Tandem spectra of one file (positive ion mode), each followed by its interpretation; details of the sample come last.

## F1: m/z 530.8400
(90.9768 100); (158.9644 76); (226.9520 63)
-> Likely salt cluster ion: C5H9O12Cl2Na7K+. Confidence 0.85. Elutes at 12.7 min.

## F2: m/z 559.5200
(83.0854 1) <C6H11+>; (90.9768 2); (108.0260 1); (109.1010 1) <C8H13+>; (135.0027 2); (157.1170 1); (158.9654 1); (175.1945 1); (203.9852 1); (226.9523 1); (240.2323 10) <C15H30NO+>; (255.2334 1) <C16H31O2+>; (272.3354 1); (485.4738 1) <C34H61O+>; (519.2621 6); (559.5187 100) <precursor>
-> Ion formula probably C36H67N2O2+. Confidence 0.55. Elutes at 13.0 min.
Candidates for C36H66N2O2 [M+H]+, with the chance of each: CC(C)(C)C1CC(C(=O)NC2CCC(NC(=O)C3CC(C(C)(C)C)CC(C(C)(C)C)C3)CC2)CC(C(C)(C)C)C1 14%; CC(C)(C)C1CC(C(=O)NC2CCCC(NC(=O)C3CC(C(C)(C)C)CC(C(C)(C)C)C3)C2)CC(C(C)(C)C)C1 4%; not listed 82%

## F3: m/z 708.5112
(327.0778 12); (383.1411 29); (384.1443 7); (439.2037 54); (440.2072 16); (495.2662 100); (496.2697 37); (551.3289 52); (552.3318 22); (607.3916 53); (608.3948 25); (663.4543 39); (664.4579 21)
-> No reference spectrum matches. Candidate ion formulas, none certain: C37H76NO7P2+ (93% of fragment height). Precursor loses C2H7N to 663.4543. Elutes at 12.9 min.

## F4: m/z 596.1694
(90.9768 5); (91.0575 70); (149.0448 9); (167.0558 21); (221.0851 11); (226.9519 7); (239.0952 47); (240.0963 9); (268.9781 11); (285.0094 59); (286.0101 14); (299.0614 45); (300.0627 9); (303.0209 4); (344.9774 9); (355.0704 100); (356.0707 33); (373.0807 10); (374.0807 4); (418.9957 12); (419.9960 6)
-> Likely siloxane background ion. Confidence 0.95. Elutes at 13.0 min.

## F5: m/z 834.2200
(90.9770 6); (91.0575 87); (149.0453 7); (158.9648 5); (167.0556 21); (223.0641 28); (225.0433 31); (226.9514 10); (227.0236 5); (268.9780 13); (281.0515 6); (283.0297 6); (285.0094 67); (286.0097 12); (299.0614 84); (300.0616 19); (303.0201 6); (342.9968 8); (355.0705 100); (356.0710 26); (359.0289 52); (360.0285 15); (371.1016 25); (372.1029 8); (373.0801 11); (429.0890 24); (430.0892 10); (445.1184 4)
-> Likely siloxane background ion. Confidence 0.95. Elutes at 13.0 min.

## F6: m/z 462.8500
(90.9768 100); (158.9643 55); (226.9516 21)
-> Likely salt cluster ion: C4H8O10Cl2Na6K+. Confidence 0.87. Elutes at 13.0 min.

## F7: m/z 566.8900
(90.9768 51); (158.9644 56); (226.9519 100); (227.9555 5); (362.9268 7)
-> Likely inorganic or metal-containing ion. Confidence 0.80. Elutes at 12.9 min.

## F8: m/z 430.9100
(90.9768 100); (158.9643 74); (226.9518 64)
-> Likely inorganic or metal-containing ion. Confidence 0.80. Elutes at 12.9 min.

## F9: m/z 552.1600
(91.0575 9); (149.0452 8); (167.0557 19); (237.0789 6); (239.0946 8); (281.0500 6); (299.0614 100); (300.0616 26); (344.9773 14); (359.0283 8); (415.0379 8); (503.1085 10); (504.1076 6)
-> Likely siloxane background ion. Confidence 0.95. Elutes at 12.9 min.

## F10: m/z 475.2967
(120.0809 10); (135.0030 29); (138.0914 28); (139.1118 17) <C9H15O+>; (251.0207 5); (251.0466 100) <C12H12O4P+>; (252.0501 13); (307.1096 62) <C16H20O4P+>; (308.1131 12); (363.1722 96) <C20H28O4P+>; (364.1753 23); (419.2349 15) <C24H36O4P+>; (420.2404 4)
-> C28H44O4P+; most likely C28H43O4P as [M+H]+. No structure assigned. Class: Organic phosphoric acids and derivatives. Confidence 0.88. Elutes at 12.8 min.
Candidates for C28H43O4P [M+H]+, with the chance of each: bis(2,4-ditert-butylphenyl) hydrogen phosphate, CC(C)(C)c1ccc(OP(=O)(O)Oc2ccc(C(C)(C)C)cc2C(C)(C)C)c(C(C)(C)C)c1 30%; bis(2,6-ditert-butylphenyl) hydrogen phosphate, CC(C)(C)c1cccc(C(C)(C)C)c1OP(=O)(O)Oc1c(C(C)(C)C)cccc1C(C)(C)C 7%; CC(C)(C)CC(C)(C)c1ccc(OP(=O)(O)Oc2ccc(C(C)(C)CC(C)(C)C)cc2)cc1 4%; bis(3,5-ditert-butylphenyl) hydrogen phosphate, CC(C)(C)c1cc(OP(=O)(O)Oc2cc(C(C)(C)C)cc(C(C)(C)C)c2)cc(C(C)(C)C)c1 3%; not listed 56%

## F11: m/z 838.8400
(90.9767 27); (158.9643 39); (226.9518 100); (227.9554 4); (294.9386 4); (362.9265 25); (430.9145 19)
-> Likely salt cluster ion: C12H8O20F6Na11+. A better scan would help confirm this. Confidence 0.85. Elutes at 12.9 min.

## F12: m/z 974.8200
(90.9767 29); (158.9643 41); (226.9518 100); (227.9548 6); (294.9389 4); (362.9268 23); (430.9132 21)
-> Likely salt cluster ion: C14H10O24F6Na13+. Confidence 0.88. Elutes at 13.0 min.

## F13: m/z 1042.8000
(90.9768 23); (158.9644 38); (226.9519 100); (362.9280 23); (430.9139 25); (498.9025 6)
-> Likely salt cluster ion: C15H11O26F6Na14+. Confidence 0.90. Elutes at 13.0 min.

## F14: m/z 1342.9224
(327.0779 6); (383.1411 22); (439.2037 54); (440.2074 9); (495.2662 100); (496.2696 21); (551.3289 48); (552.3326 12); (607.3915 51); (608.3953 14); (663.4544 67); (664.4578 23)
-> Ion formula probably C84H130NO8P2+. This ion alone may not settle the call. Some main peaks are unassigned, so the spectrum may be mixed. Elutes at 12.8 min.

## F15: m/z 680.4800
(327.0779 13) <C18H16O4P+>; (383.1410 35) <C22H24O4P+>; (384.1447 8); (439.2036 59) <C26H32O4P+>; (440.2071 17); (495.2661 100) <C30H40O4P+>; (496.2694 37); (551.3289 50) <C34H48O4P+>; (552.3321 22); (607.3915 48) <C38H56O4P+>; (608.3951 25); (663.4542 29) <C42H64O4P+>; (664.4579 18)
-> [M+NH4]+ of C42H63O4P, probably Tris(2,4-di-tert-butylphenyl)phosphate, CC(C)(C)c1ccc(OP(=O)(Oc2ccc(C(C)(C)C)cc2C(C)(C)C)Oc2ccc(C(C)(C)C)cc2C(C)(C)C)c(C(C)(C)C)c1. Class: Organic phosphoric acids and derivatives. Confidence 0.86. Elutes at 12.9 min.
Candidates for C42H63O4P [M+NH4]+, with the chance of each: Tris(2,4-di-tert-butylphenyl)phosphate, CC(C)(C)c1ccc(OP(=O)(Oc2ccc(C(C)(C)C)cc2C(C)(C)C)Oc2ccc(C(C)(C)C)cc2C(C)(C)C)c(C(C)(C)C)c1 86%; not listed 14%

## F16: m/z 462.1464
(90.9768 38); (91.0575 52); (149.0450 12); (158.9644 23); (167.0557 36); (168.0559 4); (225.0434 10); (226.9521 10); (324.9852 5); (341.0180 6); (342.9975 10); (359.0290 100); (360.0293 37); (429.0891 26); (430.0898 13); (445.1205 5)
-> Likely siloxane background ion. Confidence 0.95. Elutes at 12.8 min.

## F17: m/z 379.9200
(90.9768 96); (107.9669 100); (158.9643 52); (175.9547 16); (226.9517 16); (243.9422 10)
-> Likely inorganic or metal-containing ion. Confidence 0.80. Elutes at 13.0 min.

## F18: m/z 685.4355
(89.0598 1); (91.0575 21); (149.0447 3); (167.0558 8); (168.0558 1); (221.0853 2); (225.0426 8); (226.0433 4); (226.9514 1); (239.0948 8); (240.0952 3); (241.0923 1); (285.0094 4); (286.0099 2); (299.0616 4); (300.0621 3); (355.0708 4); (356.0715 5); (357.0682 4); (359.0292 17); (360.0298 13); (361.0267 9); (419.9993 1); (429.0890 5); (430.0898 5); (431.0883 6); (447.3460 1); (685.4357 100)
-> Likely siloxane background ion. Confidence 0.95. Elutes at 13.0 min.

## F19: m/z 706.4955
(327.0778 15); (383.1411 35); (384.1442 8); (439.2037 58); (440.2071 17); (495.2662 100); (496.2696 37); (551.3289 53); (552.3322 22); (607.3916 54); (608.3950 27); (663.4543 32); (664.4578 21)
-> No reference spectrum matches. Candidate ion formulas, none certain: C37H74NO7P2+ (100% of fragment height). Elutes at 12.8 min.

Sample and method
Source given for the study: environmental samples
Instrument: Q Exactive
Preparation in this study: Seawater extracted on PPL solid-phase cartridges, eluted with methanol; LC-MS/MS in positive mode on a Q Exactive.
Method: positive mode
Extract: PPL solid-phase extraction
Material: seawater dissolved organic matter
Title: Marine DOM Hawaii K-Bay Survey
MassIVE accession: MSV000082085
